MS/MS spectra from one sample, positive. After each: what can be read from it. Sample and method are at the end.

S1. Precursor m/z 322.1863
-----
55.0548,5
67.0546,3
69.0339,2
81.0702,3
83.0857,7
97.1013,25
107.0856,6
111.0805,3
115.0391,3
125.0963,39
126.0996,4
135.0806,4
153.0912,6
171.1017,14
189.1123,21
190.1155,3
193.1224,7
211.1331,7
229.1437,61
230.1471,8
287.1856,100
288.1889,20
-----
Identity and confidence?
Ion C14H28NO7+, likely [M+NH4]+ of C14H24O7; structure open. A better scan would help confirm this. Retention 3.5 min.
Peak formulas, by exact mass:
229.1437 C12H21O4+
211.1331 C12H19O3+
193.1224 C12H17O2+
189.1123 C9H17O4+
171.1017 C9H15O3+
153.0912 C9H13O2+
125.0963 C8H13O+
107.0856 C8H11+
97.1013 C7H13+
83.0857 C6H11+
55.0548 C4H7+

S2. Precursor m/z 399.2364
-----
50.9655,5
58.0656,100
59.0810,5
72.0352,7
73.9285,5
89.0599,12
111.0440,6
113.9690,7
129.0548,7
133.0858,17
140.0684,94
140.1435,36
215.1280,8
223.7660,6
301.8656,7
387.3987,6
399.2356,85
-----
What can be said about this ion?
By mass alone: 140.1435 C9H18N+, 133.0858 C6H13O3+, 129.0548 C6H9O3+, 111.0440 C6H7O2+, 89.0599 C4H9O2+, 58.0656 C3H8N+. Commonly read as 133.0858 (polyethylene glycol unit), though other structures fit. Retention 3.5 min.

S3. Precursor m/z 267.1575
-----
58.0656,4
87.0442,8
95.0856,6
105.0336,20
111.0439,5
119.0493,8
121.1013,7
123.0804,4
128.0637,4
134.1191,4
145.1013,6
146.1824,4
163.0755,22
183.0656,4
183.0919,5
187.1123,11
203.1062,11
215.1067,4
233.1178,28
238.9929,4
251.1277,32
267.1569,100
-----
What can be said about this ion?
By mass alone: 145.1013 C11H13+, 123.0804 C8H11O+, 121.1013 C9H13+, 111.0439 C6H7O2+, 95.0856 C7H11+, 87.0442 C4H7O2+, 58.0656 C3H8N+. Retention 3.5 min.

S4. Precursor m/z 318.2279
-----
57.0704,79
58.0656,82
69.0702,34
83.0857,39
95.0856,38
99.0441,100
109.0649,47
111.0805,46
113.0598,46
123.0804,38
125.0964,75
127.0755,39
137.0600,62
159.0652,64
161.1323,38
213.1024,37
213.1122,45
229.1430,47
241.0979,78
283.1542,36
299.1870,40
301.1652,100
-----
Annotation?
Tentative composition C16H32NO5+. Another ion of the same compound would help confirm this. Retention 3.6 min.
Peak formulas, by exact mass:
229.1430 C12H21O4+
161.1323 C12H17+
159.0652 C7H11O4+
137.0600 C8H9O2+
127.0755 C7H11O2+
125.0964 C8H13O+
123.0804 C8H11O+
113.0598 C6H9O2+
111.0805 C7H11O+
109.0649 C7H9O+
99.0441 C5H7O2+
95.0856 C7H11+
83.0857 C6H11+
69.0702 C5H9+
58.0656 C3H8N+
57.0704 C4H9+

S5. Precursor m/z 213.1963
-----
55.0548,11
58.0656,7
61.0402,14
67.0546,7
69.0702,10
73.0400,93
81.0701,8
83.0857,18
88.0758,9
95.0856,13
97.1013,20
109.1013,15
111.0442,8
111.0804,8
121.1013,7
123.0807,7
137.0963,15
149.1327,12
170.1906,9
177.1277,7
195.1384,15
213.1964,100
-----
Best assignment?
Ion C12H25N2O+, likely [M+H]+ of C12H24N2O; structure open. Retention 3.5 min.
Peak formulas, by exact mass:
213.1964 C12H25N2O+ (precursor)
170.1906 C11H24N+
149.1327 C11H17+
121.1013 C9H13+
111.0804 C7H11O+
109.1013 C8H13+
97.1013 C7H13+
95.0856 C7H11+
88.0758 C4H10NO+
83.0857 C6H11+
81.0701 C6H9+
73.0400 C2H5N2O+
69.0702 C5H9+
67.0546 C5H7+
58.0656 C3H8N+
55.0548 C4H7+

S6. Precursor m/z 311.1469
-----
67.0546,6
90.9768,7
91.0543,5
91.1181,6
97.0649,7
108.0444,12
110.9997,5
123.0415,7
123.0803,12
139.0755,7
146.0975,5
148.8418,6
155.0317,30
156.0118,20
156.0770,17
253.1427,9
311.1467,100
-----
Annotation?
Tentative composition C14H24NaO6+. Another ion of the same compound would help confirm this. Retention 3.6 min.

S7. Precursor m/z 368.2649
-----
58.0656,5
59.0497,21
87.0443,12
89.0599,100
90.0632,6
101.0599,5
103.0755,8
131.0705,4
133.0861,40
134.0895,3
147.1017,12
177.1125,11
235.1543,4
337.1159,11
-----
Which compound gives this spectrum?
Ion C17H38NO7+, likely [M+NH4]+ of C17H34O7; structure open. Retention 3.5 min.
Peak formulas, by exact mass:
177.1125 C8H17O4+
147.1017 C7H15O3+
133.0861 C6H13O3+
131.0705 C6H11O3+
103.0755 C5H11O2+
101.0599 C5H9O2+
89.0599 C4H9O2+
87.0443 C4H7O2+
59.0497 C3H7O+

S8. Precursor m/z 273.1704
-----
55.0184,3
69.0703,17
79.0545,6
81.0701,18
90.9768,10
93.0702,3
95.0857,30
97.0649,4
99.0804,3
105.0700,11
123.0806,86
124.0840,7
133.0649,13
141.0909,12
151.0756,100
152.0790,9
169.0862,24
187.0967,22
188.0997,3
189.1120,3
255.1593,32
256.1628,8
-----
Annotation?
Composition C14H25O5+; not identified further. Retention 3.6 min.
Peak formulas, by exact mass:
255.1593 C14H23O4+
187.0967 C9H15O4+
169.0862 C9H13O3+
141.0909 C8H13O2+
133.0649 C9H9O+
123.0806 C8H11O+
105.0700 C8H9+
97.0649 C6H9O+
95.0857 C7H11+
81.0701 C6H9+
79.0545 C6H7+
69.0703 C5H9+

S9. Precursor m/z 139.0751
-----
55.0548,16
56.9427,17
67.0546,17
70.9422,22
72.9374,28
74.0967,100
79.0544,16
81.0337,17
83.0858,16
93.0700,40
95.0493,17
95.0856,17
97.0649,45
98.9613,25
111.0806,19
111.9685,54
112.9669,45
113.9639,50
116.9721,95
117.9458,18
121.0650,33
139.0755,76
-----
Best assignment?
Composition C8H11O2+; not identified further. Some main peaks are unassigned, so the spectrum may be mixed. Retention 3.4 min.

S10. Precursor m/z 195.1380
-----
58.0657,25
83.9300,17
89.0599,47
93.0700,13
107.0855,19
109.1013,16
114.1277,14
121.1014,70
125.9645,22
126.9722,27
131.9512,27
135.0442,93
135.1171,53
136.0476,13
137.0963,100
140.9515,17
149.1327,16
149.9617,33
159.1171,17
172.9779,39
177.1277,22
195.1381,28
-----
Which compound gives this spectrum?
Composition C12H19O2+; not identified further. A better scan would help confirm this. Retention 3.5 min.
Peak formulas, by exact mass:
195.1381 C12H19O2+ (precursor)
177.1277 C12H17O+
159.1171 C12H15+
149.1327 C11H17+
137.0963 C9H13O+
135.1171 C10H15+
121.1014 C9H13+
109.1013 C8H13+
107.0855 C8H11+
93.0700 C7H9+

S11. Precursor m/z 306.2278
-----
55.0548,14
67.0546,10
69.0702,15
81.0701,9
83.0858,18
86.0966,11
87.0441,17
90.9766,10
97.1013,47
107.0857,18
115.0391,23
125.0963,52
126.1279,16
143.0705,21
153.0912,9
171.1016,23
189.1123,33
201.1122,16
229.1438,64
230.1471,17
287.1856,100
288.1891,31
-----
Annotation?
Composition C15H32NO5+; not identified further. Another ion of the same compound would help confirm this. Retention 3.5 min.
Peak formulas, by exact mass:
229.1438 C12H21O4+
189.1123 C9H17O4+
153.0912 C9H13O2+
143.0705 C7H11O3+
126.1279 C8H16N+
125.0963 C8H13O+
115.0391 C5H7O3+
107.0857 C8H11+
97.1013 C7H13+
87.0441 C4H7O2+
86.0966 C5H12N+
83.0858 C6H11+
81.0701 C6H9+
69.0702 C5H9+
67.0546 C5H7+
55.0548 C4H7+

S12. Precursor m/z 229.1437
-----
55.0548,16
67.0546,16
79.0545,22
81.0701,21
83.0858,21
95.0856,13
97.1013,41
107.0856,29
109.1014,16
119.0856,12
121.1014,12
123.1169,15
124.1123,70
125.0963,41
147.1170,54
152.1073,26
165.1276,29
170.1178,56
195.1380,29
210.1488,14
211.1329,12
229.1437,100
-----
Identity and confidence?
Ion C12H21O4+, likely [M+H]+ of C12H20O4; structure open. Retention 3.5 min.
Peak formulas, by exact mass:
229.1437 C12H21O4+ (precursor)
211.1329 C12H19O3+
165.1276 C11H17O+
147.1170 C11H15+
125.0963 C8H13O+
123.1169 C9H15+
121.1014 C9H13+
119.0856 C9H11+
109.1014 C8H13+
107.0856 C8H11+
97.1013 C7H13+
95.0856 C7H11+
83.0858 C6H11+
81.0701 C6H9+
79.0545 C6H7+
67.0546 C5H7+
55.0548 C4H7+

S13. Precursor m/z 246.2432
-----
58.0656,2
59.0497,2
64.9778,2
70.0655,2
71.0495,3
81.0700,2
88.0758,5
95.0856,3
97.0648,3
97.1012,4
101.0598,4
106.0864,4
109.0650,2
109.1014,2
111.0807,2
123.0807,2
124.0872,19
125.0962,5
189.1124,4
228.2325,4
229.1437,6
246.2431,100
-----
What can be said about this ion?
Tentative composition C14H32NO2+. A better scan would help confirm this. Retention 3.6 min.
Peak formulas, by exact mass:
246.2431 C14H32NO2+ (precursor)
228.2325 C14H30NO+
125.0962 C8H13O+
111.0807 C7H11O+
109.1014 C8H13+
106.0864 C4H12NO2+
101.0598 C5H9O2+
97.1012 C7H13+
97.0648 C6H9O+
95.0856 C7H11+
88.0758 C4H10NO+
81.0700 C6H9+
71.0495 C4H7O+
70.0655 C4H8N+
59.0497 C3H7O+
58.0656 C3H8N+
Ranked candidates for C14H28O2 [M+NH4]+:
26% Myristic acid, CCCCCCCCCCCCCC(=O)O
74% something else

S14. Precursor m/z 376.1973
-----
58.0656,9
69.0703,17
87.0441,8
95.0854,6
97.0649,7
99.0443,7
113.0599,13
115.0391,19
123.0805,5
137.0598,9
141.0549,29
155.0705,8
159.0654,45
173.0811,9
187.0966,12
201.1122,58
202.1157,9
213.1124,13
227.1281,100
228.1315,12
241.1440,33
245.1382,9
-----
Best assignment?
Ion C17H30NO8+, likely [M+NH4]+ of C17H26O8; structure open. Retention 3.5 min.
Peak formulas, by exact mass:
245.1382 C12H21O5+
241.1440 C13H21O4+
227.1281 C12H19O4+
213.1124 C11H17O4+
201.1122 C10H17O4+
187.0966 C9H15O4+
173.0811 C8H13O4+
159.0654 C7H11O4+
155.0705 C8H11O3+
141.0549 C7H9O3+
137.0598 C8H9O2+
123.0805 C8H11O+
115.0391 C5H7O3+
113.0599 C6H9O2+
99.0443 C5H7O2+
97.0649 C6H9O+
95.0854 C7H11+
87.0441 C4H7O2+
69.0703 C5H9+

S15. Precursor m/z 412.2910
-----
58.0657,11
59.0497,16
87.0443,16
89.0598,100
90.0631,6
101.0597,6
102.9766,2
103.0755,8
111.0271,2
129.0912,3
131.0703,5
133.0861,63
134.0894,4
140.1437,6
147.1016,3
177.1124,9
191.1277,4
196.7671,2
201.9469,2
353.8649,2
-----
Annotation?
Ion C19H42NO8+, likely [M+NH4]+ of C19H38O8; structure open. Retention 3.5 min.
Peak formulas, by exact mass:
191.1277 C9H19O4+
177.1124 C8H17O4+
133.0861 C6H13O3+
131.0703 C6H11O3+
103.0755 C5H11O2+
101.0597 C5H9O2+
89.0598 C4H9O2+
87.0443 C4H7O2+
59.0497 C3H7O+

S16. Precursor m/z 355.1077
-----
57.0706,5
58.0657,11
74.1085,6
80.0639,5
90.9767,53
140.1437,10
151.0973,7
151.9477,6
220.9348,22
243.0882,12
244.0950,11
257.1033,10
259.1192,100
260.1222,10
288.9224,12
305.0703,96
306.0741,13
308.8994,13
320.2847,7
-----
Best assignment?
Ion C14H19N4O5S+, likely [M+H]+ of C14H18N4O5S; structure open. A better scan would help confirm this. Retention 3.6 min.
Peak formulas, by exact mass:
305.0703 C13H13N4O3S+
259.1192 C13H15N4O2+
257.1033 C13H13N4O2+
244.0950 C12H12N4O2+•
243.0882 C12H11N4O2+
58.0657 C3H8N+
57.0706 C4H9+

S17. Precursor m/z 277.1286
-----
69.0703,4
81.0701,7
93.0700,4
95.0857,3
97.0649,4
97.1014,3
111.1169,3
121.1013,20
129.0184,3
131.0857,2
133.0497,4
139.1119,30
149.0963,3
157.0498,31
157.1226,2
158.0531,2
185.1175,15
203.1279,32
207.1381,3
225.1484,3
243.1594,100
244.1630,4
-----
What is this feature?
Composition C12H21O7+; not identified further. Retention 3.5 min.
Peak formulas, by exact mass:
203.1279 C10H19O4+
185.1175 C10H17O3+
157.0498 C7H9O4+
139.1119 C9H15O+
133.0497 C5H9O4+
121.1013 C9H13+
81.0701 C6H9+
69.0703 C5H9+

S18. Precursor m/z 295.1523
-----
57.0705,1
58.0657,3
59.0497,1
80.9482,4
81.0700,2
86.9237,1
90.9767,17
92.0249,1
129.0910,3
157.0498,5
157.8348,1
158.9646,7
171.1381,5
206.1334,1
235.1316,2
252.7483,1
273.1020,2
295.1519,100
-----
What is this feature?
Tentative composition C14H24NaO5+. Another ion of the same compound would help confirm this. Retention 3.6 min.

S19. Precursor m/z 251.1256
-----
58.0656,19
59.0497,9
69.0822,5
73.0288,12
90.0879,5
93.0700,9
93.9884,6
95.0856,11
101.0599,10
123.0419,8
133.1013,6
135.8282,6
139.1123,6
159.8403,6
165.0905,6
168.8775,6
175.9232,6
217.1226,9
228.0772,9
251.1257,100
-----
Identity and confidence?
Tentative composition C12H20NaO4+. A better scan would help confirm this. Retention 3.5 min.

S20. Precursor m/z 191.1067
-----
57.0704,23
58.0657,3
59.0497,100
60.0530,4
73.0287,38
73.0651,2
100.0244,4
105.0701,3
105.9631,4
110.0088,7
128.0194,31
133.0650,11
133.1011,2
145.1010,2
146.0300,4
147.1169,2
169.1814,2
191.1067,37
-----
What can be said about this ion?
Tentative composition C12H15O2+. Retention 3.5 min.
Peak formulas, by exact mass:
191.1067 C12H15O2+ (precursor)
133.0650 C9H9O+
73.0287 C3H5O2+
59.0497 C3H7O+
57.0704 C4H9+

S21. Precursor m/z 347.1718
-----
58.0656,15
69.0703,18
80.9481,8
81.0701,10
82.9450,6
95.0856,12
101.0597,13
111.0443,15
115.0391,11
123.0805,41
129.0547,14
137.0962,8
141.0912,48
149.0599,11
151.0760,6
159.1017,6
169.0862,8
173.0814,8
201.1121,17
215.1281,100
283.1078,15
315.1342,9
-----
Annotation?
Tentative composition C16H27O8+. Another ion of the same compound would help confirm this. Retention 3.5 min.
Peak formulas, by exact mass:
215.1281 C11H19O4+
201.1121 C10H17O4+
173.0814 C8H13O4+
169.0862 C9H13O3+
159.1017 C8H15O3+
151.0760 C9H11O2+
149.0599 C9H9O2+
141.0912 C8H13O2+
137.0962 C9H13O+
129.0547 C6H9O3+
123.0805 C8H11O+
115.0391 C5H7O3+
111.0443 C6H7O2+
101.0597 C5H9O2+
95.0856 C7H11+
81.0701 C6H9+
69.0703 C5H9+

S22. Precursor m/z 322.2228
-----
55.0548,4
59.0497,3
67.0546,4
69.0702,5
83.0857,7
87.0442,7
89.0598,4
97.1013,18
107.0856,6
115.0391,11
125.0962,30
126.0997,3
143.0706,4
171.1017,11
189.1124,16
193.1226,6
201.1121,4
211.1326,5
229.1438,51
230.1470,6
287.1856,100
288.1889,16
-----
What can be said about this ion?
Tentatively bis(3-hydroxypropyl) nonanedioate, O=C(CCCCCCCC(=O)OCCCO)OCCCO or a related isomer (C15H28O6, [M+NH4]+). Retention 3.5 min.
Peak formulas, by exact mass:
287.1856 C15H27O5+
229.1438 C12H21O4+
211.1326 C12H19O3+
193.1226 C12H17O2+
189.1124 C9H17O4+
171.1017 C9H15O3+
125.0962 C8H13O+
115.0391 C5H7O3+
107.0856 C8H11+
97.1013 C7H13+
89.0598 C4H9O2+
87.0442 C4H7O2+
83.0857 C6H11+
69.0702 C5H9+
67.0546 C5H7+
Ranked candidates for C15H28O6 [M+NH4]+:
41% bis(3-hydroxypropyl) nonanedioate, O=C(CCCCCCCC(=O)OCCCO)OCCCO
11% bis(2-hydroxypropyl) nonanedioate, CC(O)COC(=O)CCCCCCCC(=O)OCC(C)O
48% something else

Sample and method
Sample origin: Mus musculus
Instrument: Q Exactive
Preparation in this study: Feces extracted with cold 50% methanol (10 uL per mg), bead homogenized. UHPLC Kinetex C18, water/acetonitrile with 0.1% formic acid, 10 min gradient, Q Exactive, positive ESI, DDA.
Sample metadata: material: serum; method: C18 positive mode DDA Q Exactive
Title: Maternal Infant Mouse Antibiotics
Repository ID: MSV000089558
